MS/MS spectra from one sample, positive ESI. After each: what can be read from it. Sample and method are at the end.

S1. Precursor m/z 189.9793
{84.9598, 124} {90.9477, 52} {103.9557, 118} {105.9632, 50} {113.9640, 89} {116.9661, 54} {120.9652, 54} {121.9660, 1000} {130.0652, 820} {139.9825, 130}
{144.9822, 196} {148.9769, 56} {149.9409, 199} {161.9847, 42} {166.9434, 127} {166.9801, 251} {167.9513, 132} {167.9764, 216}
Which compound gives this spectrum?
Reads as inorganic or metal-containing ion. RT = 514 s

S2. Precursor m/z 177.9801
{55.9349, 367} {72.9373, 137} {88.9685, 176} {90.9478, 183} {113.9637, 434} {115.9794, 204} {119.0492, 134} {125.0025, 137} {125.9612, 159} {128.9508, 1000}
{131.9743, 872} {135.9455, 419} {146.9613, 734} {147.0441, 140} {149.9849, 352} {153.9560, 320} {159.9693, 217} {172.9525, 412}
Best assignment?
Reads as inorganic or metal-containing ion. RT = 514 s

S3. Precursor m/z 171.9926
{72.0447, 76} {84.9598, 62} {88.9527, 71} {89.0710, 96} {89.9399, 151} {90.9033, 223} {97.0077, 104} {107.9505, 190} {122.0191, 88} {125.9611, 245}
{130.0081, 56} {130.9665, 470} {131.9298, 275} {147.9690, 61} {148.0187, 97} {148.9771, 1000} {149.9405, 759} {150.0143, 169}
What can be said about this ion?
Reads as inorganic or metal-containing ion. RT = 515 s

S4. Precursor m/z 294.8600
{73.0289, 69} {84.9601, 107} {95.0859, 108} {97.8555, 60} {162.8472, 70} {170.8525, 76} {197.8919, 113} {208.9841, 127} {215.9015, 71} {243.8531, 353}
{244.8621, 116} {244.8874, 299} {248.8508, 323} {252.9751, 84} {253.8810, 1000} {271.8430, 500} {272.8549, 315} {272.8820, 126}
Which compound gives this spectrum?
Reads as inorganic or metal-containing ion. RT = 515 s

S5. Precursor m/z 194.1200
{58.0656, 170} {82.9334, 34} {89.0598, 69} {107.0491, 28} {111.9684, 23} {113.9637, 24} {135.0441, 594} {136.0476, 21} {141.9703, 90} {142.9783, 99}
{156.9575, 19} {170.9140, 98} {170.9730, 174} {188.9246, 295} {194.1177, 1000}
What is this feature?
Fragments with one fitting formula: 89.0598 C4H9O2+, 58.0656 C3H8N+. RT = 516 s

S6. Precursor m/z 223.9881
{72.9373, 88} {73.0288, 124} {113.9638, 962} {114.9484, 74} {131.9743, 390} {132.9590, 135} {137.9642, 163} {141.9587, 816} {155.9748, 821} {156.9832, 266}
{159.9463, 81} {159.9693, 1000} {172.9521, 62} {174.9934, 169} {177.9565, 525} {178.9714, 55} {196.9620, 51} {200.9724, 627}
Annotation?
Reads as inorganic or metal-containing ion. RT = 516 s

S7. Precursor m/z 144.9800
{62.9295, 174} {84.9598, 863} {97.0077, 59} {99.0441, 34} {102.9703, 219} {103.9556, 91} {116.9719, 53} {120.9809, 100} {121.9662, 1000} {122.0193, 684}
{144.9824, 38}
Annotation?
Reads as inorganic or metal-containing ion. RT = 517 s

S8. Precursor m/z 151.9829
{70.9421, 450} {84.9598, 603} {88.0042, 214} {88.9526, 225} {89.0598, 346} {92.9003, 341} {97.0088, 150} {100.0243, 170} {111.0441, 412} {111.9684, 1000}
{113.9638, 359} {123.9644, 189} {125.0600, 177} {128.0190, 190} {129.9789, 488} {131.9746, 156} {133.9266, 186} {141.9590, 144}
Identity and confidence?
Reads as inorganic or metal-containing ion. RT = 518 s

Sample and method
Source given for the study: environmental samples
MS platform: Q Exactive
Preparation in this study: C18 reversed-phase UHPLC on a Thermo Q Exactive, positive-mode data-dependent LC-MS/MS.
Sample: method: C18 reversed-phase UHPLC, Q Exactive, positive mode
Study: EMP 500 Metabolomics
Keywords: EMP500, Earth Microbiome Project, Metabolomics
